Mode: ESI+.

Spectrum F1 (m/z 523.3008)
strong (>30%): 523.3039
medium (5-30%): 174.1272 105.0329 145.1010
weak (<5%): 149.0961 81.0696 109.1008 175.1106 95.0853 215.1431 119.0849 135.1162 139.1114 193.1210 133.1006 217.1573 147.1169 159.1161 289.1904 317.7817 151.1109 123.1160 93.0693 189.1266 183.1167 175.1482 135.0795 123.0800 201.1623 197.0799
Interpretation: Small ions: 174.1272 C12H16N+, 159.1161 C12H15+, 151.1109 C10H15O+, 145.1010 C11H13+, 139.1114 C9H15O+, 135.1162 C10H15+, 135.0795 C9H11O+, 133.1006 C10H13+, 123.1160 C9H15+, 123.0800 C8H11O+, 119.0849 C9H11+, 109.1008 C8H13+, 95.0853 C7H11+, 93.0693 C7H9+, 81.0696 C6H9+. Formula: undetermined. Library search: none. It comes off at 10.5 min.

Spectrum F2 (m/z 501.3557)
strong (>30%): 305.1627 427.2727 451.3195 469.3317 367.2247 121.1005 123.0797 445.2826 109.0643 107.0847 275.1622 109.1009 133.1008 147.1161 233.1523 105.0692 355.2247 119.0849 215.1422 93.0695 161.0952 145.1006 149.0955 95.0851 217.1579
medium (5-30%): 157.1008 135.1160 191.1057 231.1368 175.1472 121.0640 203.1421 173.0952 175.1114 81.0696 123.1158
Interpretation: Small ions: 157.1008 C12H13+, 149.0955 C10H13O+, 147.1161 C11H15+, 145.1006 C11H13+, 135.1160 C10H15+, 133.1008 C10H13+, 123.1158 C9H15+, 123.0797 C8H11O+, 121.1005 C9H13+, 121.0640 C8H9O+, 119.0849 C9H11+, 109.1009 C8H13+, 109.0643 C7H9O+, 107.0847 C8H11+, 105.0692 C8H9+, 95.0851 C7H11+, 93.0695 C7H9+, 81.0696 C6H9+. Formula: undetermined. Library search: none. It comes off at 10.5 min.

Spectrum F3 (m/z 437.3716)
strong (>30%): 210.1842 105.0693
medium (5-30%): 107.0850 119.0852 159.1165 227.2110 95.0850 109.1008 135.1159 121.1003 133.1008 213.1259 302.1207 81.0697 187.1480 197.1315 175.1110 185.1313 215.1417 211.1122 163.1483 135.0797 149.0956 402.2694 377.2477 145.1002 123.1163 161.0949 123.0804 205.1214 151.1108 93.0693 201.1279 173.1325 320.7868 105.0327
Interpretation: Small ions: 159.1165 C12H15+, 151.1108 C10H15O+, 149.0956 C10H13O+, 145.1002 C11H13+, 135.1159 C10H15+, 135.0797 C9H11O+, 133.1008 C10H13+, 123.1163 C9H15+, 123.0804 C8H11O+, 121.1003 C9H13+, 119.0852 C9H11+, 109.1008 C8H13+, 107.0850 C8H11+, 105.0693 C8H9+, 105.0327 C7H5O+, 95.0850 C7H11+, 93.0693 C7H9+, 81.0697 C6H9+. Formula: undetermined. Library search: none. It comes off at 10.6 min.

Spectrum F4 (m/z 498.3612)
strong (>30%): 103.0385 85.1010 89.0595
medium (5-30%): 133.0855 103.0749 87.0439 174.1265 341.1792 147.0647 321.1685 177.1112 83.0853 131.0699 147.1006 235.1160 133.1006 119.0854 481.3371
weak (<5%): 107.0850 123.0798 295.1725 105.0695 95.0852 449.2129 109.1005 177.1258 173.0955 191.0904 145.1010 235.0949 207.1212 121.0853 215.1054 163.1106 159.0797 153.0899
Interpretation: Small ions: 174.1265 C12H16N+, 147.1006 C7H15O3+, 147.0647 C6H11O4+, 133.1006 C10H13+, 133.0855 C6H13O3+, 131.0699 C6H11O3+, 119.0854 C9H11+, 103.0749 C5H11O2+, 103.0385 C4H7O3+, 89.0595 C4H9O2+, 87.0439 C4H7O2+, 85.1010 C6H13+, 83.0853 C6H11+. Possible markers: 133.0855 (polyethylene glycol unit), 89.0595 (polyethylene glycol unit). Formula: undetermined. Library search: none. It comes off at 10.1 min.

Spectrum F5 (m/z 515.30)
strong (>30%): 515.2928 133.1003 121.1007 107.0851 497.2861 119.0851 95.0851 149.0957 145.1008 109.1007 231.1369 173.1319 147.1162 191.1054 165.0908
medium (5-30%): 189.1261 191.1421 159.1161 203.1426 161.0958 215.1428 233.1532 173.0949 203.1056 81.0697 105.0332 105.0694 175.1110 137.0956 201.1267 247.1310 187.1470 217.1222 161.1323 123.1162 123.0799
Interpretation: Small ions: 173.1319 C13H17+, 165.0908 C10H13O2+, 161.1323 C12H17+, 159.1161 C12H15+, 149.0957 C10H13O+, 147.1162 C11H15+, 145.1008 C11H13+, 137.0956 C9H13O+, 133.1003 C10H13+, 123.1162 C9H15+, 123.0799 C8H11O+, 121.1007 C9H13+, 119.0851 C9H11+, 109.1007 C8H13+, 107.0851 C8H11+, 105.0694 C8H9+, 95.0851 C7H11+, 81.0697 C6H9+. Formula: undetermined. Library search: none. It comes off at 9.9 min.

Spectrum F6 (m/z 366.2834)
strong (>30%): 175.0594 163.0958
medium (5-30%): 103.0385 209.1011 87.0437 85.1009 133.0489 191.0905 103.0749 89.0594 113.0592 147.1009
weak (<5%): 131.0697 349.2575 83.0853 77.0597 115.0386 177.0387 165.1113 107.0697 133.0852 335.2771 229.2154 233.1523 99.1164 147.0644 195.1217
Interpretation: Small ions: 163.0958 C7H15O4+, 147.1009 C7H15O3+, 133.0489 C5H9O4+, 113.0592 C6H9O2+, 103.0749 C5H11O2+, 103.0385 C4H7O3+, 89.0594 C4H9O2+, 87.0437 C4H7O2+, 85.1009 C6H13+. Formula: undetermined. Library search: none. It comes off at 10.1 min.

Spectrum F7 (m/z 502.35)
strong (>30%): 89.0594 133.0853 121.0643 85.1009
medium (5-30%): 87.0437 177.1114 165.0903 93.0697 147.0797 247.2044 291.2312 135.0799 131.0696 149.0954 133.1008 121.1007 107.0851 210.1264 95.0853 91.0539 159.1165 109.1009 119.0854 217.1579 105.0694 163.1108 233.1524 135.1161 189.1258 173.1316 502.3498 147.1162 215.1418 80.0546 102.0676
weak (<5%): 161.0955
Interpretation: Small ions: 173.1316 C13H17+, 163.1108 C11H15O+, 159.1165 C12H15+, 149.0954 C10H13O+, 147.1162 C11H15+, 135.1161 C10H15+, 135.0799 C9H11O+, 133.1008 C10H13+, 133.0853 C6H13O3+, 131.0696 C6H11O3+, 121.1007 C9H13+, 121.0643 C8H9O+, 119.0854 C9H11+, 109.1009 C8H13+, 107.0851 C8H11+, 105.0694 C8H9+, 95.0853 C7H11+, 93.0697 C7H9+, 91.0539 C7H7+, 89.0594 C4H9O2+, 87.0437 C4H7O2+, 85.1009 C6H13+. Possible markers: 133.0853 (polyethylene glycol unit), 89.0594 (polyethylene glycol unit). Formula: undetermined. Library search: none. It comes off at 10.5 min.

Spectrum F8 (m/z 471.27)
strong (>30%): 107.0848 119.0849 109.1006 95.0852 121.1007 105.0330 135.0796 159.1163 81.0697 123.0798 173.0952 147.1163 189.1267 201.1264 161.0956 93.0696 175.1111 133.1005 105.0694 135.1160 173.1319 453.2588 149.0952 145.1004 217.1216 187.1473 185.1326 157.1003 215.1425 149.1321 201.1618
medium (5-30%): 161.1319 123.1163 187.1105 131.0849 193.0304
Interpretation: Small ions: 173.1319 C13H17+, 161.1319 C12H17+, 159.1163 C12H15+, 157.1003 C12H13+, 149.1321 C11H17+, 149.0952 C10H13O+, 147.1163 C11H15+, 145.1004 C11H13+, 135.1160 C10H15+, 135.0796 C9H11O+, 133.1005 C10H13+, 131.0849 C10H11+, 123.1163 C9H15+, 123.0798 C8H11O+, 121.1007 C9H13+, 119.0849 C9H11+, 109.1006 C8H13+, 107.0848 C8H11+, 105.0694 C8H9+, 95.0852 C7H11+, 93.0696 C7H9+, 81.0697 C6H9+. Formula: undetermined. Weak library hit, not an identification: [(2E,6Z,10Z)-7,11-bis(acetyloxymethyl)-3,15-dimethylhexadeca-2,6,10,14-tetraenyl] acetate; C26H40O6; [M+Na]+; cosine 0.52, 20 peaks. It comes off at 9.9 min.

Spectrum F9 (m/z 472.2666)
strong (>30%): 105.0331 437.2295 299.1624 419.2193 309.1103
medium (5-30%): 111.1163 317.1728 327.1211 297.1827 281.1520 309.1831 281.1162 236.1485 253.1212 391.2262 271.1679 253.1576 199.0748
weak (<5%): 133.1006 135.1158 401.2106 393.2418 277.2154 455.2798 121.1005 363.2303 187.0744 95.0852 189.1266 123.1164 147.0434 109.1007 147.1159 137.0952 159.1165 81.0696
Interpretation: Small ions: 111.1163 C8H15+. Formula: undetermined. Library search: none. It comes off at 10.2 min.

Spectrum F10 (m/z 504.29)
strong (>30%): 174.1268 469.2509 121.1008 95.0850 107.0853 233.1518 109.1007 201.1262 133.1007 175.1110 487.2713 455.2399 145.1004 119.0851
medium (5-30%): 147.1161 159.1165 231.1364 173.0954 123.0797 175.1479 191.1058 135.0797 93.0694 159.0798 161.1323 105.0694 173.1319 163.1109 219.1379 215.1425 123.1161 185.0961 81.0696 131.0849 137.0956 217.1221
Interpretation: Small ions: 174.1268 C12H16N+, 173.1319 C13H17+, 163.1109 C11H15O+, 161.1323 C12H17+, 159.1165 C12H15+, 147.1161 C11H15+, 145.1004 C11H13+, 137.0956 C9H13O+, 135.0797 C9H11O+, 133.1007 C10H13+, 131.0849 C10H11+, 123.1161 C9H15+, 123.0797 C8H11O+, 121.1008 C9H13+, 119.0851 C9H11+, 109.1007 C8H13+, 107.0853 C8H11+, 105.0694 C8H9+, 95.0850 C7H11+, 93.0694 C7H9+, 81.0696 C6H9+. Formula: undetermined. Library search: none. It comes off at 9.9 min.

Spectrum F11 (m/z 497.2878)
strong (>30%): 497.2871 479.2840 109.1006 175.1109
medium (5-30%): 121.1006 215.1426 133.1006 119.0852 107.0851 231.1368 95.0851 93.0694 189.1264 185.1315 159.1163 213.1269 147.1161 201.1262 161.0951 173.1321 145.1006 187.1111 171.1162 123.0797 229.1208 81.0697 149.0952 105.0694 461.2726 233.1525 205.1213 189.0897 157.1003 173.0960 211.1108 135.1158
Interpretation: Small ions: 173.1321 C13H17+, 171.1162 C13H15+, 159.1163 C12H15+, 157.1003 C12H13+, 149.0952 C10H13O+, 147.1161 C11H15+, 145.1006 C11H13+, 135.1158 C10H15+, 133.1006 C10H13+, 123.0797 C8H11O+, 121.1006 C9H13+, 119.0852 C9H11+, 109.1006 C8H13+, 107.0851 C8H11+, 105.0694 C8H9+, 95.0851 C7H11+, 93.0694 C7H9+, 81.0697 C6H9+. Formula: undetermined. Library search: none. It comes off at 10.0 min.

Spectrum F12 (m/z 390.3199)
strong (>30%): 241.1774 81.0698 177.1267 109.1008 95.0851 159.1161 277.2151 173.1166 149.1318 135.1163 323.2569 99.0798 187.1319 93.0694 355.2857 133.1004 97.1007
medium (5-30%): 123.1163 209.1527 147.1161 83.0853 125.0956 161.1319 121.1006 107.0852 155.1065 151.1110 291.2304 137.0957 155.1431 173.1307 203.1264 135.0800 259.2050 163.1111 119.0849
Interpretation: Small ions: 173.1166 C9H17O3+, 163.1111 C11H15O+, 161.1319 C12H17+, 159.1161 C12H15+, 155.1065 C9H15O2+, 151.1110 C10H15O+, 149.1318 C11H17+, 147.1161 C11H15+, 137.0957 C9H13O+, 135.1163 C10H15+, 135.0800 C9H11O+, 133.1004 C10H13+, 125.0956 C8H13O+, 123.1163 C9H15+, 121.1006 C9H13+, 119.0849 C9H11+, 109.1008 C8H13+, 107.0852 C8H11+, 99.0798 C6H11O+, 97.1007 C7H13+, 95.0851 C7H11+, 93.0694 C7H9+, 83.0853 C6H11+, 81.0698 C6H9+. Formula: undetermined. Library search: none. It comes off at 10.6 min.

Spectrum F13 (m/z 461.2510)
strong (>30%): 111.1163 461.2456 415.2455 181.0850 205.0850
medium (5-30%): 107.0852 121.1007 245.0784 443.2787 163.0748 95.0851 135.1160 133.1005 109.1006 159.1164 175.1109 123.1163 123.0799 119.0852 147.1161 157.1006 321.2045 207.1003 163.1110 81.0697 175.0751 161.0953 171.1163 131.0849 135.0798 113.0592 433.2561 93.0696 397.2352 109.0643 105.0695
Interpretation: Small ions: 171.1163 C13H15+, 163.1110 C11H15O+, 159.1164 C12H15+, 157.1006 C12H13+, 147.1161 C11H15+, 135.1160 C10H15+, 135.0798 C9H11O+, 133.1005 C10H13+, 131.0849 C10H11+, 123.1163 C9H15+, 123.0799 C8H11O+, 121.1007 C9H13+, 119.0852 C9H11+, 113.0592 C6H9O2+, 111.1163 C8H15+, 109.1006 C8H13+, 109.0643 C7H9O+, 107.0852 C8H11+, 105.0695 C8H9+, 95.0851 C7H11+, 93.0696 C7H9+, 81.0697 C6H9+. Formula: undetermined. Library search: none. It comes off at 9.9 min.

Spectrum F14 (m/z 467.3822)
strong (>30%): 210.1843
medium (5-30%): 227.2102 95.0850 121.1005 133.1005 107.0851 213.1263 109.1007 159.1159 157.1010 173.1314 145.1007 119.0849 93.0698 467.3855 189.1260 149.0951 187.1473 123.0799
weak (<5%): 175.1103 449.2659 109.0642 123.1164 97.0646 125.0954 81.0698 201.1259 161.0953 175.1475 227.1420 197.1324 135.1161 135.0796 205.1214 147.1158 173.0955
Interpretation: Small ions: 173.1314 C13H17+, 159.1159 C12H15+, 157.1010 C12H13+, 149.0951 C10H13O+, 145.1007 C11H13+, 133.1005 C10H13+, 123.0799 C8H11O+, 121.1005 C9H13+, 119.0849 C9H11+, 109.1007 C8H13+, 107.0851 C8H11+, 95.0850 C7H11+, 93.0698 C7H9+. Formula: undetermined. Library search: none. It comes off at 10.4 min.

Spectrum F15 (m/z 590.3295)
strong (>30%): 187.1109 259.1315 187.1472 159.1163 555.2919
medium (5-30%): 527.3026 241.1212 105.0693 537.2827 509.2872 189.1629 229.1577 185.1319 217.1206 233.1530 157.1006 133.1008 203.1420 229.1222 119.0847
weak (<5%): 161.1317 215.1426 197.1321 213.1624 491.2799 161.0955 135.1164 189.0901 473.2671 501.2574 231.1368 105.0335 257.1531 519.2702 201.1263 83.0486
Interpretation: Small ions: 159.1163 C12H15+, 157.1006 C12H13+, 133.1008 C10H13+, 119.0847 C9H11+, 105.0693 C8H9+. Formula: undetermined. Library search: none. It comes off at 10.0 min.

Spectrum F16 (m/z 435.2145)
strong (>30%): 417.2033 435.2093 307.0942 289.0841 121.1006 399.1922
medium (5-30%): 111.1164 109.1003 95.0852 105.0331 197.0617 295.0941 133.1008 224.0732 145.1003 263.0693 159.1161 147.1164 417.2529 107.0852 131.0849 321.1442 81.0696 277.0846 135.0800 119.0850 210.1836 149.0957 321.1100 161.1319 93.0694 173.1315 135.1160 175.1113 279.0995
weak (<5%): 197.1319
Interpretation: Small ions: 173.1315 C13H17+, 161.1319 C12H17+, 159.1161 C12H15+, 149.0957 C10H13O+, 147.1164 C11H15+, 145.1003 C11H13+, 135.1160 C10H15+, 135.0800 C9H11O+, 133.1008 C10H13+, 131.0849 C10H11+, 121.1006 C9H13+, 119.0850 C9H11+, 111.1164 C8H15+, 109.1003 C8H13+, 107.0852 C8H11+, 95.0852 C7H11+, 93.0694 C7H9+, 81.0696 C6H9+. Formula: undetermined. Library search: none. It comes off at 10.2 min.

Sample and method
Source given for the study: environmental samples
Acquired on: Q Exactive
Method: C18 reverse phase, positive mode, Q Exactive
Material: soil dissolved organic matter
Setting: Amazon rain-forest soil
Extract: solid phase extraction (PPL), methanol
Project: Soil DOM
